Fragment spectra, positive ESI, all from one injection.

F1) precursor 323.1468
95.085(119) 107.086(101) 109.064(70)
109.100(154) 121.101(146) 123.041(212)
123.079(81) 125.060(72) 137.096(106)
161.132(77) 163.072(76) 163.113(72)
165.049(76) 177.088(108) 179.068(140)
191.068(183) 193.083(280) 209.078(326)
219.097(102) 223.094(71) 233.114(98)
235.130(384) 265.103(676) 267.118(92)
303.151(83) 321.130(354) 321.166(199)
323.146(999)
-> Tentative composition C15H24NaO6+. (p = 0.80). Retention 9.7 min.
Peak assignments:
m/z 95.085 C7H11+
m/z 107.086 C8H11+
m/z 109.064 C7H9O+
m/z 109.100 C8H13+
m/z 121.101 C9H13+
m/z 123.079 C8H11O+
m/z 125.060 C7H9O2+ (C8H15NaO4 lost)
m/z 137.096 C9H13O+ (C6H11NaO5 lost)
m/z 161.132 C12H17+ (C3H7NaO6 lost)
m/z 163.072 C8H12NaO2+ (C7H12O4 lost)
m/z 177.088 C9H14NaO2+ (C6H10O4 lost)
m/z 179.068 C8H12NaO3+ (C7H12O3 lost)
m/z 191.068 C9H12NaO3+ (C6H12O3 lost)
m/z 193.083 C9H14NaO3+ (C6H10O3 lost)
m/z 209.078 C9H14NaO4+ (C6H10O2 lost)
m/z 223.094 C10H16NaO4+ (C5H8O2 lost)
m/z 233.114 C12H18NaO3+ (C3H6O3 lost)
m/z 235.130 C12H20NaO3+ (C3H4O3 lost)
m/z 323.146 C15H24NaO6+ (precursor)

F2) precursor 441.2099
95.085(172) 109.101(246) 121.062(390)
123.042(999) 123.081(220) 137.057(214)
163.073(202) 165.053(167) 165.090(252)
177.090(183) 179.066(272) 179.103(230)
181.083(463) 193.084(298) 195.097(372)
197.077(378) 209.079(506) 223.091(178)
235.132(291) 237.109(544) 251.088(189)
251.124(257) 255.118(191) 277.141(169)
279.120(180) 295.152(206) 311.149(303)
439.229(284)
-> C20H34NaO9+; most likely C20H34O9 as [M+Na]+. No structure assigned. A better scan would help confirm this. (p = 0.74). Retention 9.7 min.
Peak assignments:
m/z 95.085 C7H11+
m/z 109.101 C8H13+
m/z 121.062 C6H10NaO+
m/z 123.081 C8H11O+
m/z 137.057 C6H10NaO2+
m/z 163.073 C8H12NaO2+
m/z 165.053 C7H10NaO3+
m/z 165.090 C10H13O2+
m/z 177.090 C11H13O2+
m/z 179.103 C9H16NaO2+
m/z 181.083 C8H14NaO3+
m/z 193.084 C9H14NaO3+
m/z 209.079 C9H14NaO4+
m/z 235.132 C14H19O3+
m/z 237.109 C11H18NaO4+
m/z 251.088 C11H16NaO5+ (C9H18O4 lost)
m/z 277.141 C14H22NaO4+ (C6H12O5 lost)
m/z 279.120 C13H20NaO5+ (C7H14O4 lost)
m/z 295.152 C16H23O5+ (C4H11NaO4 lost)
m/z 311.149 C16H23O6+ (C4H11NaO3 lost)

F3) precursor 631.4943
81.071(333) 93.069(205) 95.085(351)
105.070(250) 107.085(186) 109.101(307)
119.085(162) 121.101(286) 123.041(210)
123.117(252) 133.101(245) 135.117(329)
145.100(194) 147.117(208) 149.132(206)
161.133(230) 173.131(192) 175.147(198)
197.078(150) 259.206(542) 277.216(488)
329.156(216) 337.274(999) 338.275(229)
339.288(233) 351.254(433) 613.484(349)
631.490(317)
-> Tentative composition C39H67O6+. Retention 9.7 min.
Peak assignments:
m/z 81.071 C6H9+
m/z 93.069 C7H9+
m/z 95.085 C7H11+
m/z 105.070 C8H9+
m/z 107.085 C8H11+
m/z 109.101 C8H13+
m/z 119.085 C9H11+
m/z 121.101 C9H13+
m/z 123.117 C9H15+
m/z 133.101 C10H13+
m/z 135.117 C10H15+
m/z 145.100 C11H13+
m/z 147.117 C11H15+
m/z 149.132 C11H17+
m/z 161.133 C12H17+
m/z 173.131 C13H17+
m/z 175.147 C13H19+
m/z 277.216 C18H29O2+
m/z 337.274 C21H37O3+
m/z 339.288 C21H39O3+
m/z 631.490 C39H67O6+ (precursor)

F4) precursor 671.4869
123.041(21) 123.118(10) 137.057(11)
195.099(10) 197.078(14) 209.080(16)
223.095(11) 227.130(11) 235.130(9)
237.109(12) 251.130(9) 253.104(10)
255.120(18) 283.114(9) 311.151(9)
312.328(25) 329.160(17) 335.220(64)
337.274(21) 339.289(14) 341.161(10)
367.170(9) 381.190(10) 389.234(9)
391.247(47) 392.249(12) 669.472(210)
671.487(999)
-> Tentative composition C39H68NaO7+. A better scan would help confirm this. Retention 9.7 min.

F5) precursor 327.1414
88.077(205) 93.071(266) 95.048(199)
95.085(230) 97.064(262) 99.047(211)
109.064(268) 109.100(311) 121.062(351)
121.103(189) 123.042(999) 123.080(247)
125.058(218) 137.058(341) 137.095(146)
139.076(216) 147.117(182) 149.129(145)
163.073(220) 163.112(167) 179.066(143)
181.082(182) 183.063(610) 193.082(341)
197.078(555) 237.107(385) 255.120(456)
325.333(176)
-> Tentative composition C14H24NaO7+. This spectrum alone may not be enough to confirm it. (p = 0.71). Retention 9.8 min.
Peak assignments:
m/z 95.085 C7H11+
m/z 97.064 C6H9O+
m/z 109.064 C7H9O+
m/z 121.062 C6H10NaO+
m/z 123.080 C8H11O+
m/z 137.095 C9H13O+ (C5H11NaO6 lost)
m/z 139.076 C8H11O2+ (C6H13NaO5 lost)
m/z 147.117 C11H15+ (C3H9NaO7 lost)
m/z 163.073 C8H12NaO2+ (C6H12O5 lost)
m/z 163.112 C11H15O+ (C3H9NaO6 lost)
m/z 181.082 C8H14NaO3+ (C6H10O4 lost)
m/z 183.063 C7H12NaO4+ (C7H12O3 lost)
m/z 197.078 C8H14NaO4+ (C6H10O3 lost)
m/z 255.120 C11H20NaO5+ (C3H4O2 lost)

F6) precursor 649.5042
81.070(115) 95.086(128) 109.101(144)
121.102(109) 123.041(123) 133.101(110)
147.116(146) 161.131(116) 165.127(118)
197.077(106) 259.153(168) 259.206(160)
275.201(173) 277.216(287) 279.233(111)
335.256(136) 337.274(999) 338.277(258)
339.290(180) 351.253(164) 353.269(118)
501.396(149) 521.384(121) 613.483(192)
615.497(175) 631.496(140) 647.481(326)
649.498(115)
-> Tentative composition C39H69O7+. (p = 0.54). Retention 9.8 min.
Peak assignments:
m/z 81.070 C6H9+
m/z 95.086 C7H11+
m/z 109.101 C8H13+
m/z 121.102 C9H13+
m/z 133.101 C10H13+
m/z 147.116 C11H15+
m/z 165.127 C11H17O+
m/z 259.153 C13H23O5+
m/z 259.206 C18H27O+
m/z 275.201 C18H27O2+
m/z 277.216 C18H29O2+
m/z 335.256 C21H35O3+
m/z 337.274 C21H37O3+
m/z 339.290 C21H39O3+
m/z 351.253 C21H35O4+
m/z 521.384 C31H53O6+ (C8H16O lost)
m/z 613.483 C39H65O5+ (2 H2O lost)
m/z 649.498 C39H69O7+ (precursor)

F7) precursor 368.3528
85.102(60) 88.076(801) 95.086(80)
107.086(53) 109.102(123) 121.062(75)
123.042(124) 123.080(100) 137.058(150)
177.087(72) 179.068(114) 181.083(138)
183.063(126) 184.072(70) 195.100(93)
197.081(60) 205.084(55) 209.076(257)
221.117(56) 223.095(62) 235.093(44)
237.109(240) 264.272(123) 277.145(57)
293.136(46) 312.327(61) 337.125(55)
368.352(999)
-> By mass alone: 109.102 C8H13+, 95.086 C7H11+, 88.076 C4H10NO+. No confident formula. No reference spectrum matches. Retention 9.9 min.

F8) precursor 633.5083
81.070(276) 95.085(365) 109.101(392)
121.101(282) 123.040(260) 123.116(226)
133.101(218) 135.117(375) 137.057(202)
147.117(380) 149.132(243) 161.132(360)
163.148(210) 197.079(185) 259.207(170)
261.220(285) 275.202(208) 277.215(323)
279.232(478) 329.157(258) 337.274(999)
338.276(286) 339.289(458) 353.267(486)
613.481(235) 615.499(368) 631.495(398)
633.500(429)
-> Tentatively CCCCCC=CCC=CCCCCCCCC(=O)OCC(COO)OC(=O)CCCCCCCC=CCC=CCCCCC or a related isomer (C39H68O6, [M+H]+). Likely class: Glycerolipids. (p = 0.52). Retention 9.9 min.
Peak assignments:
m/z 81.070 C6H9+
m/z 95.085 C7H11+
m/z 109.101 C8H13+
m/z 121.101 C9H13+
m/z 123.116 C9H15+
m/z 133.101 C10H13+
m/z 135.117 C10H15+
m/z 147.117 C11H15+
m/z 149.132 C11H17+
m/z 161.132 C12H17+
m/z 163.148 C12H19+
m/z 261.220 C18H29O+
m/z 277.215 C18H29O2+
m/z 279.232 C18H31O2+
m/z 337.274 C21H37O3+
m/z 339.289 C21H39O3+
m/z 353.267 C21H37O4+
m/z 615.499 C39H67O5+ (H2O lost)

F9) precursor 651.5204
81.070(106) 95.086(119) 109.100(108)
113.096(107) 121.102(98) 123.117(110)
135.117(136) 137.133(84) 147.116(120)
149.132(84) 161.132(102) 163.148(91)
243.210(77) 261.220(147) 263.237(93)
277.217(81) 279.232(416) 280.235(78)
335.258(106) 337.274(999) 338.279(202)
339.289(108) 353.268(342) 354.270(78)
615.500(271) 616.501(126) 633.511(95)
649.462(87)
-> Tentative composition C39H71O7+. Retention 9.9 min.
Peak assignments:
m/z 81.070 C6H9+
m/z 95.086 C7H11+
m/z 109.100 C8H13+
m/z 113.096 C7H13O+
m/z 121.102 C9H13+
m/z 123.117 C9H15+
m/z 135.117 C10H15+
m/z 137.133 C10H17+
m/z 147.116 C11H15+
m/z 149.132 C11H17+
m/z 161.132 C12H17+
m/z 163.148 C12H19+
m/z 243.210 C18H27+
m/z 261.220 C18H29O+
m/z 263.237 C18H31O+
m/z 277.217 C18H29O2+
m/z 279.232 C18H31O2+
m/z 335.258 C21H35O3+
m/z 337.274 C21H37O3+
m/z 339.289 C21H39O3+
m/z 353.268 C21H37O4+

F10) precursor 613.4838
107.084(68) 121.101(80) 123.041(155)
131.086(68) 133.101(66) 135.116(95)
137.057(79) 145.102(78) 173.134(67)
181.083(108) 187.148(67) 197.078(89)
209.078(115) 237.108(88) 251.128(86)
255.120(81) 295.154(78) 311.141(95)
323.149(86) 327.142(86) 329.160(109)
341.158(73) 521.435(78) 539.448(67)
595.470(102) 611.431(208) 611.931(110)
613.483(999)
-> Tentative composition C39H65O5+. Retention 10.0 min.

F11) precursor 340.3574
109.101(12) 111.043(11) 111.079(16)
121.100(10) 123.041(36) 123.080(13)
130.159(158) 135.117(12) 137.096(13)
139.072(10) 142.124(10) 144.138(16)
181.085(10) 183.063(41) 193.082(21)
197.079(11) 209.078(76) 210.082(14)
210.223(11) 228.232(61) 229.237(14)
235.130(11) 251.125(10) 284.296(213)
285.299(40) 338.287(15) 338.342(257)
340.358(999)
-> C22H46NO+; most likely C22H45NO as [M+H]+. No structure assigned. Retention 10.0 min.

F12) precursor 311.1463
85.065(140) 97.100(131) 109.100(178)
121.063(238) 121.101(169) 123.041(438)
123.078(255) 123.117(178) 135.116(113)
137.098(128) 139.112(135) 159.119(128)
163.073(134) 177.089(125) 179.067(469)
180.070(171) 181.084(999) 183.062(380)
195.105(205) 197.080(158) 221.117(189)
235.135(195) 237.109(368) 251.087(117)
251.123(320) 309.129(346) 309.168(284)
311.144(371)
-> Tentative composition C14H24NaO6+. A better scan would help confirm this. Retention 10.0 min.

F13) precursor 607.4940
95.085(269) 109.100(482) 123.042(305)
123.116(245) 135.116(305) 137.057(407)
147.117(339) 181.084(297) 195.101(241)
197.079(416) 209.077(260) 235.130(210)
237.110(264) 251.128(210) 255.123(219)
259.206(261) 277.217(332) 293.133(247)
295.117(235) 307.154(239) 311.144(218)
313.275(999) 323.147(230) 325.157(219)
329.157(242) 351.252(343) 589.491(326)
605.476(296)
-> Tentative composition C37H67O6+. Retention 10.0 min.

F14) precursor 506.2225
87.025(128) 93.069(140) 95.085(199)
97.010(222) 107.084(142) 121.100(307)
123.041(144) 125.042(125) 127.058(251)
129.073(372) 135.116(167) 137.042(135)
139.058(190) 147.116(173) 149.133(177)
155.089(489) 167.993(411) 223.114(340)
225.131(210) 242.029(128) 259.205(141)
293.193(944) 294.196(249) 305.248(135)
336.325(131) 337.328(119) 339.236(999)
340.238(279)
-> By mass alone: 95.085 C7H11+, 93.069 C7H9+. No confident formula. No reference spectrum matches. Retention 10.1 min.

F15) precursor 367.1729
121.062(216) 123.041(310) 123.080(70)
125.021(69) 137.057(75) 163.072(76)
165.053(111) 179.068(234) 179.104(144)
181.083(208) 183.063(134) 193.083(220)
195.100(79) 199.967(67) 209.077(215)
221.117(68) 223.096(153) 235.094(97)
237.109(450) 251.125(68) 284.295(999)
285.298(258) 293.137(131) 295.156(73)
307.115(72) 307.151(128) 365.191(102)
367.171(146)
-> Tentative composition C17H28NaO7+. This spectrum alone may not be enough to confirm it. (p = 0.67). Retention 10.1 min.
Peak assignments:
m/z 121.062 C6H10NaO+
m/z 123.080 C8H11O+
m/z 125.021 C4H6NaO3+
m/z 137.057 C6H10NaO2+
m/z 163.072 C8H12NaO2+
m/z 179.068 C8H12NaO3+ (C9H16O4 lost)
m/z 179.104 C9H16NaO2+ (C8H12O5 lost)
m/z 181.083 C8H14NaO3+ (C9H14O4 lost)
m/z 183.063 C7H12NaO4+ (C10H16O3 lost)
m/z 193.083 C9H14NaO3+ (C8H14O4 lost)
m/z 209.077 C9H14NaO4+ (C8H14O3 lost)
m/z 221.117 C13H17O3+ (C4H11NaO4 lost)
m/z 223.096 C12H15O4+ (C5H13NaO3 lost)
m/z 235.094 C11H16NaO4+ (C6H12O3 lost)
m/z 237.109 C11H18NaO4+ (C6H10O3 lost)
m/z 251.125 C12H20NaO4+ (C5H8O3 lost)
m/z 293.137 C14H22NaO5+ (C3H6O2 lost)
m/z 307.115 C14H20NaO6+ (C3H8O lost)
m/z 307.151 C15H24NaO5+ (C2H4O2 lost)
m/z 367.171 C17H28NaO7+ (precursor)

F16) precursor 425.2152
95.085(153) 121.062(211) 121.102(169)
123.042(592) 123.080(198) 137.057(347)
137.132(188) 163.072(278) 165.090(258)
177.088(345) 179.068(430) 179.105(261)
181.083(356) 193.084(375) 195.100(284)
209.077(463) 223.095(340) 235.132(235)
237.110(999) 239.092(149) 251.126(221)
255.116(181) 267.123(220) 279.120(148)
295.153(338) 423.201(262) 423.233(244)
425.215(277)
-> C20H34NaO8+; most likely C20H34O8 as [M+Na]+. No structure assigned. (p = 0.88). Retention 10.1 min.
Peak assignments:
m/z 95.085 C7H11+
m/z 121.062 C6H10NaO+
m/z 121.102 C9H13+
m/z 123.080 C8H11O+
m/z 137.057 C6H10NaO2+
m/z 137.132 C10H17+
m/z 163.072 C8H12NaO2+
m/z 165.090 C10H13O2+
m/z 177.088 C9H14NaO2+
m/z 179.068 C8H12NaO3+
m/z 179.105 C9H16NaO2+
m/z 181.083 C8H14NaO3+
m/z 193.084 C9H14NaO3+
m/z 235.132 C14H19O3+ (C6H15NaO5 lost)
m/z 237.110 C11H18NaO4+ (C9H16O4 lost)
m/z 267.123 C14H19O5+ (C6H15NaO3 lost)
m/z 279.120 C13H20NaO5+ (C7H14O3 lost)
m/z 295.153 C16H23O5+ (C4H11NaO3 lost)
m/z 425.215 C20H34NaO8+ (precursor)

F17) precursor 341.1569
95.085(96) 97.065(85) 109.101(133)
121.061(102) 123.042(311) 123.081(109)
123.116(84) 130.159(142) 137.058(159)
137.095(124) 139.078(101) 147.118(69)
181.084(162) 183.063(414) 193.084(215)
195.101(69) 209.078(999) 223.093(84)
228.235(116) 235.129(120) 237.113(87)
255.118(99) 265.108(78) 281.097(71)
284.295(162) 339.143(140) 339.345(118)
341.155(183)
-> Tentative composition C15H26NaO7+. This ion alone may not settle the call. (p = 0.90). Retention 10.1 min.
Peak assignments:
m/z 95.085 C7H11+
m/z 97.065 C6H9O+
m/z 109.101 C8H13+
m/z 123.081 C8H11O+
m/z 123.116 C9H15+
m/z 137.095 C9H13O+
m/z 181.084 C8H14NaO3+ (C7H12O4 lost)
m/z 183.063 C7H12NaO4+ (C8H14O3 lost)
m/z 193.084 C9H14NaO3+ (C6H12O4 lost)
m/z 195.101 C11H15O3+ (C4H11NaO4 lost)
m/z 209.078 C9H14NaO4+ (C6H12O3 lost)
m/z 223.093 C10H16NaO4+ (C5H10O3 lost)
m/z 235.129 C12H20NaO3+ (C3H6O4 lost)
m/z 341.155 C15H26NaO7+ (precursor)

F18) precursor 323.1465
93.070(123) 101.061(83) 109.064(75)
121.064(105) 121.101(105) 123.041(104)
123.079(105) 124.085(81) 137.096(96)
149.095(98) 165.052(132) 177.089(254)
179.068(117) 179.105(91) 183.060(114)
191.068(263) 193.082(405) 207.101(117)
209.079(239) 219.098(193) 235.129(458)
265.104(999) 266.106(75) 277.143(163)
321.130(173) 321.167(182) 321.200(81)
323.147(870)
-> C15H24NaO6+; most likely C15H24O6 as [M+Na]+. No structure assigned. (p = 0.83). Retention 10.1 min.
Peak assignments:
m/z 93.070 C7H9+
m/z 109.064 C7H9O+
m/z 121.064 C8H9O+
m/z 121.101 C9H13+
m/z 137.096 C9H13O+ (C6H11NaO5 lost)
m/z 165.052 C7H10NaO3+ (C8H14O3 lost)
m/z 177.089 C9H14NaO2+ (C6H10O4 lost)
m/z 179.068 C8H12NaO3+ (C7H12O3 lost)
m/z 179.105 C9H16NaO2+ (C6H8O4 lost)
m/z 191.068 C9H12NaO3+ (C6H12O3 lost)
m/z 193.082 C9H14NaO3+ (C6H10O3 lost)
m/z 207.101 C12H15O3+ (C3H9NaO3 lost)
m/z 209.079 C9H14NaO4+ (C6H10O2 lost)
m/z 265.104 C12H18NaO5+ (C3H6O lost)
m/z 323.147 C15H24NaO6+ (precursor)

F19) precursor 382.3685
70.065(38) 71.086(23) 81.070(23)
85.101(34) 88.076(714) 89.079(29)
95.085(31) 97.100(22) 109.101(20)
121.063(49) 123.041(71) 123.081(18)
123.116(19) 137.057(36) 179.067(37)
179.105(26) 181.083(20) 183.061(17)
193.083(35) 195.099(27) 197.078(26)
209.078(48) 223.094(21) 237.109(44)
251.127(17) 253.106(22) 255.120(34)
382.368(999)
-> Tentative composition C24H48NO2+. A better scan would help confirm this. (p = 0.79). Retention 10.1 min.
Peak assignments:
m/z 70.065 C4H8N+
m/z 85.101 C6H13+
m/z 88.076 C4H10NO+
m/z 95.085 C7H11+
m/z 382.368 C24H48NO2+ (precursor)

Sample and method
Source given for the study: food metagenome
MS platform: maXis
Study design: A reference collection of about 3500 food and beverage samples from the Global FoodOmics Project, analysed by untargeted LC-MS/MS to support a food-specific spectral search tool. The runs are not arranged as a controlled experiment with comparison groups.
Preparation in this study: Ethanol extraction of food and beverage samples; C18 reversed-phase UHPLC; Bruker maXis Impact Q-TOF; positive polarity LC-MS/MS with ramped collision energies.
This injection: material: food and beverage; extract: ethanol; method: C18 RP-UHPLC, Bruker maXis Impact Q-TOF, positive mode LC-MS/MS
Study: Global Foodomics dataset 3500
